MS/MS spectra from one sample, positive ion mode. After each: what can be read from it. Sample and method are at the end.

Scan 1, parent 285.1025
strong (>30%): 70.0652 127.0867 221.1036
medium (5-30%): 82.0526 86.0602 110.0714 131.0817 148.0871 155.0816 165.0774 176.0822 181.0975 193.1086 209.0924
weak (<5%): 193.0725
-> Fragments with one fitting formula: 155.0816 C7H11N2O2+, 148.0871 C8H10N3+, 131.0817 C5H11N2O2+, 127.0867 C6H11N2O+, 110.0714 C5H8N3+, 86.0602 C4H8NO+, 70.0652 C4H8N+. Often a marker: 110.0714 (histidine immonium), 70.0652 (proline immonium); isomers are possible. Candidate ion formulas, none certain: C11H17N4O3S+ (100% of fragment height). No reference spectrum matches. Observed at 50 s.

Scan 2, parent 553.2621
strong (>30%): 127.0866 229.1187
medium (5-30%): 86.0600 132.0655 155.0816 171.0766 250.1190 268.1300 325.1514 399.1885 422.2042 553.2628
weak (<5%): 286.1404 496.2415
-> Tentatively NCC(=O)N1CCCC1C(=O)N1CC(O)CC1C(=O)NCC(=O)N1CCCC1C(=O)N1CC(O)CC1C(=O)O or a related isomer (C24H36N6O9, [M+H]+). Observed at 55 s.
Annotated peaks: 553.2628: C24H37N6O9+ (precursor); 496.2415: C22H34N5O8+ (C2H3NO lost); 422.2042: C19H28N5O6+; 399.1885: C17H27N4O7+; 325.1514: C14H21N4O5+; 286.1404: C12H20N3O5+; 268.1300: C12H18N3O4+; 250.1190: C12H16N3O3+; 229.1187: C10H17N2O4+; 171.0766: C7H11N2O3+; 155.0816: C7H11N2O2+; 132.0655: C5H10NO3+; 127.0866: C6H11N2O+; 86.0600: C4H8NO+
Chance of each structure for C24H36N6O9 [M+H]+: NCC(=O)N1CCCC1C(=O)N1CC(O)CC1C(=O)NCC(=O)N1CCCC1C(=O)N1CC(O)CC1C(=O)O: 55%; not listed: 45%

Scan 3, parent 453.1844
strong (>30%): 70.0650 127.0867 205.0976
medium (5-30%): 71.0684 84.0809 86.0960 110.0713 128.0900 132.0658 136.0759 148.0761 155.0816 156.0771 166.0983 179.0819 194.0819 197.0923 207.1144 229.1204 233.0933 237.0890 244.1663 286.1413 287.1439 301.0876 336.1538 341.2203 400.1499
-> Fragments with one fitting formula: 156.0771 C6H10N3O2+, 155.0816 C7H11N2O2+, 136.0759 C8H10NO+, 132.0658 C5H10NO3+, 127.0867 C6H11N2O+, 110.0713 C5H8N3+, 86.0960 C5H12N+, 84.0809 C5H10N+, 70.0650 C4H8N+. Often a marker: 110.0713 (histidine immonium), 70.0650 (proline immonium); isomers are possible. Formula: undetermined. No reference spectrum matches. Observed at 65 s.

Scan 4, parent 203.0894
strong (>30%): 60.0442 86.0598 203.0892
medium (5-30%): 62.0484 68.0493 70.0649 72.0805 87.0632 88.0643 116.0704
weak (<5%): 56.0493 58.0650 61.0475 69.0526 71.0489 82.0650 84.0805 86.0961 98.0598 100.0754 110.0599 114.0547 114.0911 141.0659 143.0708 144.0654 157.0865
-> Fragments with one fitting formula: 144.0654 C6H10NO3+, 141.0659 C6H9N2O2+, 110.0599 C6H8NO+, 98.0598 C5H8NO+, 86.0598 C4H8NO+, 84.0805 C5H10N+, 82.0650 C5H8N+, 72.0805 C4H10N+, 71.0489 C4H7O+, 70.0649 C4H8N+, 68.0493 C4H6N+, 60.0442 C2H6NO+, 58.0650 C3H8N+, 56.0493 C3H6N+. Often a marker: 70.0649 (proline immonium); isomers are possible. Formula: undetermined. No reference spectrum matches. Observed at 62 s.

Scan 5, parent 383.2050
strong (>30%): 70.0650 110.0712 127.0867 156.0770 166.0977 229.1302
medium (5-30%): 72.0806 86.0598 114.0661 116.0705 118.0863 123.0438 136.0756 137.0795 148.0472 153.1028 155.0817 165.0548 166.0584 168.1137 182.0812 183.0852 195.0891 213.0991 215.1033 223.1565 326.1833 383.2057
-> Ion formula probably C16H27N6O5+. Another ion of the same compound would help confirm this. Observed at 63 s.
Annotated peaks: 383.2057: C16H27N6O5+ (precursor); 326.1833: C14H24N5O4+ (C2H3NO lost); 229.1302: C9H17N4O3+; 213.0991: C8H13N4O3+; 182.0812: C9H12NO3+; 168.1137: C8H14N3O+; 166.0977: C8H12N3O+; 165.0548: C9H9O3+; 156.0770: C6H10N3O2+; 155.0817: C7H11N2O2+; 153.1028: C8H13N2O+; 136.0756: C8H10NO+; 127.0867: C6H11N2O+; 123.0438: C7H7O2+; 118.0863: C5H12NO2+; 116.0705: C5H10NO2+; 114.0661: C4H8N3O+; 110.0712: C5H8N3+; 86.0598: C4H8NO+; 72.0806: C4H10N+; 70.0650: C4H8N+

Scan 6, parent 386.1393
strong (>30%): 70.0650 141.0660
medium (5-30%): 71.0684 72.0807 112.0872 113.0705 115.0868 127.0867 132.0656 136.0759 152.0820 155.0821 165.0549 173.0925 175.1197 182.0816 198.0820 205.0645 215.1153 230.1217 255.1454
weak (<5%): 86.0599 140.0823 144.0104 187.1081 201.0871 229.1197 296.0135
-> Fragments with one fitting formula: 173.0925 C7H13N2O3+, 155.0821 C7H11N2O2+, 152.0820 C7H10N3O+, 141.0660 C6H9N2O2+, 136.0759 C8H10NO+, 132.0656 C5H10NO3+, 127.0867 C6H11N2O+, 115.0868 C5H11N2O+, 113.0705 C5H9N2O+, 112.0872 C5H10N3+, 72.0807 C4H10N+, 70.0650 C4H8N+. Often a marker: 70.0650 (proline immonium); isomers are possible. Candidate ion formulas, none certain: C16H24N3O6S+ (92% of fragment height). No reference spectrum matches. Observed at 63 s.

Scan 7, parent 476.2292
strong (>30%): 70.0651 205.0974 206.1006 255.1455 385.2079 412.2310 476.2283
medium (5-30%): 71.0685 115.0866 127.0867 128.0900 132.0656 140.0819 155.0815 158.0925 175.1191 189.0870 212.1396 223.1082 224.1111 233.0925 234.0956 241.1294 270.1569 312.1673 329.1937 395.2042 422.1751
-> C18H34N7O6S+; most likely C18H33N7O6S as [M+H]+. No structure assigned. A better scan would help confirm this. Observed at 52 s.
Annotated peaks: 476.2283: C18H34N7O6S+ (precursor); 422.1751: C18H26N6O4S+•; 412.2310: C17H30N7O5+ (CH4OS lost); 395.2042: C17H27N6O5+ (CH7NOS lost); 385.2079: C17H29N4O6+ (CH5N3S lost); 329.1937: C13H25N6O4+; 312.1673: C13H22N5O4+; 270.1569: C11H20N5O3+; 255.1455: C11H19N4O3+; 241.1294: C10H17N4O3+; 233.0925: C12H13N2O3+; 223.1082: C11H15N2O3+; 212.1396: C10H18N3O2+; 205.0974: C11H13N2O2+; 189.0870: C7H13N2O4+; 175.1191: C6H15N4O2+; 158.0925: C6H12N3O2+; 155.0815: C7H11N2O2+; 140.0819: C6H10N3O+; 132.0656: C5H10NO3+; 127.0867: C6H11N2O+; 115.0866: C5H11N2O+; 70.0651: C4H8N+

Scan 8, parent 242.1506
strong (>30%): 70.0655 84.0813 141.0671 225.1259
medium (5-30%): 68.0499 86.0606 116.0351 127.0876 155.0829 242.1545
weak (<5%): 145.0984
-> C11H20N3O3+; most likely C11H19N3O3 as [M+H]+. No structure assigned. Class: Carboxylic acids and derivatives. Observed at 51 s.
Annotated peaks: 127.0876: C6H11N2O+; 116.0351: C4H6NO3+; 86.0606: C4H8NO+; 84.0813: C5H10N+; 70.0655: C4H8N+; 68.0499: C4H6N+
Chance of each structure for C11H19N3O3 [M+H]+: NCCCCC1NC(=O)C2CC(O)CN2C1=O (in silico): 12%; not listed: 88%

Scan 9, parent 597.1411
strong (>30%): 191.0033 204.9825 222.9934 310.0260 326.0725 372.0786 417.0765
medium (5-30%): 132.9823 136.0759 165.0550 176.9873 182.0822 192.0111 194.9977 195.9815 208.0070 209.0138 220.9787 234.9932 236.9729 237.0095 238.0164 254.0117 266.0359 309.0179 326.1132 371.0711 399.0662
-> Precursor loses C6H12O6 to 417.0765. Fragments with one fitting formula: 136.0759 C8H10NO+. Formula: undetermined. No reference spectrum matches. Observed at 57 s.

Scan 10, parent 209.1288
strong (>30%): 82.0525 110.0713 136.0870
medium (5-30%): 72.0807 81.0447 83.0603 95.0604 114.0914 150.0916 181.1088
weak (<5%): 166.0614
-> Ion formula probably C11H17N2O2+. Observed at 51 s.

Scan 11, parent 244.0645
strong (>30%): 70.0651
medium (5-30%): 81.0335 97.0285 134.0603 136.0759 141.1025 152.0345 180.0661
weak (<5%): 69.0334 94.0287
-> Candidate ion formulas, none certain: C10H14NO4S+ (93% of fragment height). If right, neutral C10H13NO4S, [M+H]+. Under C10H14NO4S+: fragment formulas: 180.0661 C9H10NO3+, 152.0345 C7H6NO3+, 136.0759 C8H10NO+, 134.0603 C8H8NO+, 97.0285 C5H5O2+, 94.0287 C5H4NO+, 81.0335 C5H5O+, 70.0651 C4H8N+, 69.0334 C4H5O+. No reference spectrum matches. Observed at 51 s.

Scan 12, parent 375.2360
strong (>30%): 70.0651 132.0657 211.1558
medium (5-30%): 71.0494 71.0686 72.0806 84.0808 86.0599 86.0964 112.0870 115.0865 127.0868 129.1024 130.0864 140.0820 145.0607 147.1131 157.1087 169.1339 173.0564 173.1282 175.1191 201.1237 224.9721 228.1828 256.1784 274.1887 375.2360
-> Ion formula probably C15H31N6O5+. Observed at 64 s.
Annotated peaks: 375.2360: C15H31N6O5+ (precursor); 228.1828: C10H22N5O+; 211.1558: C10H19N4O+; 201.1237: C9H17N2O3+; 175.1191: C6H15N4O2+; 173.1282: C8H17N2O2+; 169.1339: C9H17N2O+; 157.1087: C6H13N4O+; 147.1131: C6H15N2O2+; 145.0607: C5H9N2O3+; 140.0820: C6H10N3O+; 132.0657: C5H10NO3+; 130.0864: C6H12NO2+; 129.1024: C6H13N2O+; 127.0868: C6H11N2O+; 115.0865: C5H11N2O+; 112.0870: C5H10N3+; 86.0964: C5H12N+; 86.0599: C4H8NO+; 84.0808: C5H10N+; 72.0806: C4H10N+; 71.0494: C4H7O+; 70.0651: C4H8N+

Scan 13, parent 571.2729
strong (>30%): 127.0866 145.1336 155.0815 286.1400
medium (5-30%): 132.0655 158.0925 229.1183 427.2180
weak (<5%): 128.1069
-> Ion formula probably C24H39N6O10+. Another ion of the same compound would help confirm this. Observed at 53 s.
Annotated peaks: 427.2180: C19H31N4O7+; 286.1400: C12H20N3O5+; 229.1183: C10H17N2O4+; 158.0925: C6H12N3O2+; 155.0815: C7H11N2O2+; 145.1336: C7H17N2O+; 132.0655: C5H10NO3+; 128.1069: C7H14NO+; 127.0866: C6H11N2O+

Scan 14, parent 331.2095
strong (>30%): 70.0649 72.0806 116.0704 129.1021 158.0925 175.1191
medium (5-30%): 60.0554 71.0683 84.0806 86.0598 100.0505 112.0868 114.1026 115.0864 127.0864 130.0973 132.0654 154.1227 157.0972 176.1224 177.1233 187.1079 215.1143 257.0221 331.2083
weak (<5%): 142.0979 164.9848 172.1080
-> Tentatively glycylvalylarginine, CC(C)C(NC(=O)CN)C(=O)NC(CCCN=C(N)N)C(=O)O or a related isomer (C13H26N6O4, [M+H]+). Observed at 61 s.
Annotated peaks: 331.2083: C13H27N6O4+ (precursor); 215.1143: C8H15N4O3+; 187.1079: C8H15N2O3+; 175.1191: C6H15N4O2+; 172.1080: C7H14N3O2+; 158.0925: C6H12N3O2+; 157.0972: C7H13N2O2+; 154.1227: C9H16NO+; 142.0979: C6H12N3O+; 132.0654: C5H10NO3+; 130.0973: C5H12N3O+; 129.1021: C6H13N2O+; 127.0864: C6H11N2O+; 116.0704: C5H10NO2+; 115.0864: C5H11N2O+; 114.1026: C5H12N3+; 112.0868: C5H10N3+; 100.0505: C3H6N3O+; 86.0598: C4H8NO+; 84.0806: C5H10N+; 72.0806: C4H10N+; 70.0649: C4H8N+
Chance of each structure for C13H26N6O4 [M+H]+: glycylvalylarginine, CC(C)C(NC(=O)CN)C(=O)NC(CCCN=C(N)N)C(=O)O: 50%; not listed: 50%

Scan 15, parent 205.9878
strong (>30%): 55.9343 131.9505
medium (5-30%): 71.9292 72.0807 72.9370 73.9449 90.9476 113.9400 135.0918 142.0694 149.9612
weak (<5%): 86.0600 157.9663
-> Reads as inorganic or metal-containing ion. Observed at 59 s.

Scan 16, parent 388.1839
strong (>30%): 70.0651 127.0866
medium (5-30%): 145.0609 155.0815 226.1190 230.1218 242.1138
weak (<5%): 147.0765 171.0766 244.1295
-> C15H26N5O7+; most likely C15H25N5O7 as [M+H]+. No structure assigned. Observed at 52 s.
Annotated peaks: 244.1295: C10H18N3O4+; 242.1138: C10H16N3O4+; 226.1190: C10H16N3O3+; 171.0766: C7H11N2O3+; 155.0815: C7H11N2O2+; 147.0765: C5H11N2O3+; 145.0609: C5H9N2O3+; 127.0866: C6H11N2O+; 70.0651: C4H8N+

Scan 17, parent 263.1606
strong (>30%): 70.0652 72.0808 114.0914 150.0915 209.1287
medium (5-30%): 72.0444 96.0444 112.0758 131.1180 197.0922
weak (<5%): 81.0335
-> C11H23N2O5+; most likely C11H22N2O5 as [M+H]+. No structure assigned. Observed at 60 s.
Annotated peaks: 209.1287: C11H17N2O2+ (3 H2O lost); 197.0922: C9H13N2O3+ (C2H10O2 lost); 150.0915: C9H12NO+; 131.1180: C6H15N2O+; 114.0914: C6H12NO+; 112.0758: C6H10NO+; 96.0444: C5H6NO+; 81.0335: C5H5O+; 72.0808: C4H10N+; 72.0444: C3H6NO+; 70.0652: C4H8N+

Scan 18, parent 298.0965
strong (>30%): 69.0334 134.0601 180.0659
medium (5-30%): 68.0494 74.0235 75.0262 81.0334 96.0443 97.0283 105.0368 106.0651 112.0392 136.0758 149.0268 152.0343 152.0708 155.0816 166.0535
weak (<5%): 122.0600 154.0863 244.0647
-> C10H20NO7S+; most likely C10H19NO7S as [M+H]+. No structure assigned. Class: Carboxylic acids and derivatives. Observed at 51 s.
Annotated peaks: 244.0647: C10H14NO4S+ (3 H2O lost); 180.0659: C9H10NO3+; 166.0535: C5H12NO3S+; 154.0863: C8H12NO2+; 152.0708: C8H10NO2+; 152.0343: C7H6NO3+; 149.0268: C5H9O3S+; 136.0758: C8H10NO+; 134.0601: C8H8NO+; 122.0600: C7H8NO+; 112.0392: C5H6NO2+; 106.0651: C7H8N+; 105.0368: C4H9OS+; 97.0283: C5H5O2+; 96.0443: C5H6NO+; 81.0334: C5H5O+; 75.0262: C3H7S+; 74.0235: C2H4NO2+; 69.0334: C4H5O+; 68.0494: C4H6N+

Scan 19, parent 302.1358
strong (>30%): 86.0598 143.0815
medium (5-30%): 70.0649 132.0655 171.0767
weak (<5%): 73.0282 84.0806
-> C12H20N3O6+; most likely C12H19N3O6 as [M+H]+. No structure assigned. A better scan would help confirm this. Observed at 49 s.
Annotated peaks: 171.0767: C7H11N2O3+; 143.0815: C6H11N2O2+; 132.0655: C5H10NO3+; 86.0598: C4H8NO+; 84.0806: C5H10N+; 73.0282: C3H5O2+; 70.0649: C4H8N+
Chance of each structure for C12H19N3O6 [M+H]+: Glypromate, NCC(=O)N1CCCC1C(=O)NC(CCC(=O)O)C(=O)O: 29%; Pro-Gly-Glu, O=C(O)CCC(NC(=O)CNC(=O)C1CCCN1)C(=O)O: 6%; NCC(=O)N1CC(O)CC1C(=O)N1CC(O)CC1C(=O)O: 3%; not listed: 62%

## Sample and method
Organism or sample type: Burkholderia
Acquired on: Orbitrap ID-X
Preparation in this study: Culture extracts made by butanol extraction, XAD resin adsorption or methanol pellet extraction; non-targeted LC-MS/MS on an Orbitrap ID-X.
This injection: extract: butanol; medium: 2S4G; method: Orbitrap ID-X LC-MS/MS
Data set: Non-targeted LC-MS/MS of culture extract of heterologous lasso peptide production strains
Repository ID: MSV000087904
